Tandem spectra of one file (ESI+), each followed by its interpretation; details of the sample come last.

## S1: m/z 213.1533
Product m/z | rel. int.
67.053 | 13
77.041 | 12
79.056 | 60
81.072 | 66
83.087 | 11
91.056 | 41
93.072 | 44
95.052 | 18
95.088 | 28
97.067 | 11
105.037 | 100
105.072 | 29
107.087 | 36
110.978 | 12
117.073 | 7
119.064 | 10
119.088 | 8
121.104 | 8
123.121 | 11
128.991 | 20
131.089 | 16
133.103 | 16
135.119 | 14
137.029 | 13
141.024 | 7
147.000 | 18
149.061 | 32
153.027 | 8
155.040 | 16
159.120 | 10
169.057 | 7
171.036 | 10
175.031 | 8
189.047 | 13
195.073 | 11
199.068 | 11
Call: Unknown. RT 280 s.

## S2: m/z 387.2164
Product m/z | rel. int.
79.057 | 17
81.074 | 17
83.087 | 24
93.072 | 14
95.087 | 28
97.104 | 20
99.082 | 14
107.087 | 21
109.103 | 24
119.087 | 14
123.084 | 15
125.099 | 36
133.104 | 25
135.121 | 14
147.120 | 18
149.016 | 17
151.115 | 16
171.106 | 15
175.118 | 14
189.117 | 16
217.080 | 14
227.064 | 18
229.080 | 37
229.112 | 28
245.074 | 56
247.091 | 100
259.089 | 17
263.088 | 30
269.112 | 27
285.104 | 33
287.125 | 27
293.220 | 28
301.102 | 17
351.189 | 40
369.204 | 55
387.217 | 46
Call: Tentative composition C21H32NaO5+. Another ion of the same compound would help confirm this. Some main peaks are unassigned, so the spectrum may be mixed. RT 282 s.

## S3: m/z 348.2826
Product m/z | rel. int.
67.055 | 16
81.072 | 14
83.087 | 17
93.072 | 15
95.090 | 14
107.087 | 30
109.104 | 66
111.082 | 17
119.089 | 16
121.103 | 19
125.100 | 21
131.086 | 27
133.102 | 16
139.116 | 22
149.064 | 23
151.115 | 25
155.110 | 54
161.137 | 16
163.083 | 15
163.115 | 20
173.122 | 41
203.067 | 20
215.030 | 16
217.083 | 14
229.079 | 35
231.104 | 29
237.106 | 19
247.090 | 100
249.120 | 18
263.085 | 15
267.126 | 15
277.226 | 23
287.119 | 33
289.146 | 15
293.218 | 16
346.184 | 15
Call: Fragments with one fitting formula: 107.087 C8H11+, 83.087 C6H11+, 81.072 C6H9+. RT 283 s.

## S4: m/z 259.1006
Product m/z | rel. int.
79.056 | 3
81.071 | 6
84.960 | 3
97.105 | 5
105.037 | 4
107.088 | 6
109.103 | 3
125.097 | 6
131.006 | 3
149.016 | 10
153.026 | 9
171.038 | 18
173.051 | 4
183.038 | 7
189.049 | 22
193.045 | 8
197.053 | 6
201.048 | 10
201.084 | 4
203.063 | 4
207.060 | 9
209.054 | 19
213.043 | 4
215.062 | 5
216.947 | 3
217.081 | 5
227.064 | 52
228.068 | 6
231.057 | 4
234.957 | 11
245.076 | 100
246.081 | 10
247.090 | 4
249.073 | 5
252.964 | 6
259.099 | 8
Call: Fragments with one fitting formula: 171.038 C6H7N2O4+, 81.071 C6H9+. RT 287 s.

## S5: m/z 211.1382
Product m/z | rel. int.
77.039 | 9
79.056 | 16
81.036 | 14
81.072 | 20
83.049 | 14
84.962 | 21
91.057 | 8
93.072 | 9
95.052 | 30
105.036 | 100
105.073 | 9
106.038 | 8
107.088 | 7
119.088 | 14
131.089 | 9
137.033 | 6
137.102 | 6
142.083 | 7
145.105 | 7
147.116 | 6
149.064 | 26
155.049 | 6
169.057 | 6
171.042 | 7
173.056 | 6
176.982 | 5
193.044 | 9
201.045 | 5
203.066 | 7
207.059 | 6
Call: No confident match or formula. RT 297 s.

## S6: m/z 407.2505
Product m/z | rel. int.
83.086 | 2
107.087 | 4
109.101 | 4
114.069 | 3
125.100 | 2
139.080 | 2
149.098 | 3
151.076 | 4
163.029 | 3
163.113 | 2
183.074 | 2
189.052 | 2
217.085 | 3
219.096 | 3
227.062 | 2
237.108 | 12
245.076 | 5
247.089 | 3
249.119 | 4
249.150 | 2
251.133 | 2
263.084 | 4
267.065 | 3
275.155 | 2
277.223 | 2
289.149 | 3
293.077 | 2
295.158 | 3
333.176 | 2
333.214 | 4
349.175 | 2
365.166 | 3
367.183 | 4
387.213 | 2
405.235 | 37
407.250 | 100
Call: Fragments with one fitting formula: 107.087 C8H11+, 83.086 C6H11+. RT 309 s.

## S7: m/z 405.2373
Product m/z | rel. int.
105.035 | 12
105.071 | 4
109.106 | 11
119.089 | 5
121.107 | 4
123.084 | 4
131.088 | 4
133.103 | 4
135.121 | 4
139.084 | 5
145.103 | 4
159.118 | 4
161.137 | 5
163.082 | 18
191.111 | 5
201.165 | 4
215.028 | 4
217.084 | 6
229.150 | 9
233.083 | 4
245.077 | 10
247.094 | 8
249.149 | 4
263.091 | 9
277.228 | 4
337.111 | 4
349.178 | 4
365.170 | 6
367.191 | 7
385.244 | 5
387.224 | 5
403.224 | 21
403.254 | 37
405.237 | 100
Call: Neutral losses: H2O to 387.224, C4H8 to 349.178. RT 330 s.

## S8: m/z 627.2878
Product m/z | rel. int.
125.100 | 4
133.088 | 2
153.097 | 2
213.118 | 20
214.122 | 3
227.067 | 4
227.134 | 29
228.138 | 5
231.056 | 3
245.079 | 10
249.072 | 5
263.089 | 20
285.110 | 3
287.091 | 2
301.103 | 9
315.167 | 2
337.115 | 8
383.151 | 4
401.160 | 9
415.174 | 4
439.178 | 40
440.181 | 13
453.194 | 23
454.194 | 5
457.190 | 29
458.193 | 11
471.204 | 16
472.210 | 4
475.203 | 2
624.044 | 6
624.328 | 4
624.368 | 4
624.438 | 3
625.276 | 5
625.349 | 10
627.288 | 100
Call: Ranked ion formulas (unconfirmed): C28H43N4O12+ (score 0.12, explains 89%). RT 335 s.

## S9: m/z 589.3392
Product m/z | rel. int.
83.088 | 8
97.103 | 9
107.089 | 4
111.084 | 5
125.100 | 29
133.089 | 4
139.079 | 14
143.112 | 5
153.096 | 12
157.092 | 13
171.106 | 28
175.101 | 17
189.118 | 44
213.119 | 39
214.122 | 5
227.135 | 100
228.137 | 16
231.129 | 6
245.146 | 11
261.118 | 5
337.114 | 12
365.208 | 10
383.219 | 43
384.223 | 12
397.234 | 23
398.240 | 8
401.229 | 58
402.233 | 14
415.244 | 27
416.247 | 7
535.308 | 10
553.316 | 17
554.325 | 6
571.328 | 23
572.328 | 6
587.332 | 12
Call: Neutral losses: H2O to 571.328, 2 H2O to 553.316. Fragments with one fitting formula: 97.103 C7H13+. RT 336 s.

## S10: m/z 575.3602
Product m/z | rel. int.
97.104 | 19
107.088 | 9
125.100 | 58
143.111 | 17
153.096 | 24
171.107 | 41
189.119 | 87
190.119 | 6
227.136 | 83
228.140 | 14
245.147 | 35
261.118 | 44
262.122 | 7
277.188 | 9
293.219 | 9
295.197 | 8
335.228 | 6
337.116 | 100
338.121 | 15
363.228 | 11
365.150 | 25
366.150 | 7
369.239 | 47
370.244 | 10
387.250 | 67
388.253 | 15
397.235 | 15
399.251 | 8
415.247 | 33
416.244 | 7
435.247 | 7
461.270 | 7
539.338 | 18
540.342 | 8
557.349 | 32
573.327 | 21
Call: Neutral losses: H2O to 557.349, 2 H2O to 539.338. RT 341 s.

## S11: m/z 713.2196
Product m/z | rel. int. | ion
149.066 | 6 | 
150.069 | 1 | 
197.019 | 1 | 
215.032 | 2 | 
267.065 | 2 | 
269.046 | 1 | 
285.077 | 5 | C16H13O5+
334.112 | 2 | 
337.118 | 2 | 
371.095 | 7 | 
372.098 | 1 | 
389.107 | 5 | 
390.108 | 1 | 
399.092 | 100 | 
400.095 | 23 | 
401.096 | 4 | 
403.084 | 1 | 
417.103 | 60 | 
418.106 | 13 | 
419.107 | 2 | 
Call: Tentative composition C34H37N2O15+. Confidence 0.60. RT 362 s.

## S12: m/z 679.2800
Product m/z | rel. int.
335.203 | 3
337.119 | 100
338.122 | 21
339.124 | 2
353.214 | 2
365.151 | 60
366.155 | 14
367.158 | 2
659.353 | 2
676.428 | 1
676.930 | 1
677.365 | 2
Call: Ranked ion formulas (unconfirmed): C30H47O17+ (score 0.28, explains 87%). RT 394 s.

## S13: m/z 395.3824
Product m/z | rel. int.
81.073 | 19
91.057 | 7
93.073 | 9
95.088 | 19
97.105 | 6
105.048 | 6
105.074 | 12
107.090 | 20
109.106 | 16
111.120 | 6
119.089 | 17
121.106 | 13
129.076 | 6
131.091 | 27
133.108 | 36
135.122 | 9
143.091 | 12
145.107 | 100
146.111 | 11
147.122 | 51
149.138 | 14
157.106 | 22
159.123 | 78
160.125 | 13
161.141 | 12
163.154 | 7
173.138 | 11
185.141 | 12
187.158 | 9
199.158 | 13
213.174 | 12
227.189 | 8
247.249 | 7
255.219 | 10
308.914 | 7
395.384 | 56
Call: Fragments with one fitting formula: 163.154 C6H19N4O+, 161.141 C6H17N4O+, 149.138 C5H17N4O+. RT 474 s.

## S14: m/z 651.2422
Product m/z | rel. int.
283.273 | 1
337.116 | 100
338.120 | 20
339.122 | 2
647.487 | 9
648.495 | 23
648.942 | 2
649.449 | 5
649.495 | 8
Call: Ranked ion formulas (unconfirmed): C35H39O12+ (score 0.13, explains 51%). RT 500 s.

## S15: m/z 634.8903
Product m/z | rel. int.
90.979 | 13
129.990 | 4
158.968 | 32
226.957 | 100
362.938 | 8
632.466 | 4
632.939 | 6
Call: Likely inorganic or metal-containing ion. Confidence 0.80. RT 598 s.

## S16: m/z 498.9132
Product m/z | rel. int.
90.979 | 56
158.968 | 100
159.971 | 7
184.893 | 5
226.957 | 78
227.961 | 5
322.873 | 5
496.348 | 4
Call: Likely inorganic or metal-containing ion. Confidence 0.80. RT 607 s.

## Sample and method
Sample origin: Homo sapiens
MS platform: impact
This injection: material: Stool; method: C18 RP-UHPLC, positive mode, Bruker Maxis Impact
Title: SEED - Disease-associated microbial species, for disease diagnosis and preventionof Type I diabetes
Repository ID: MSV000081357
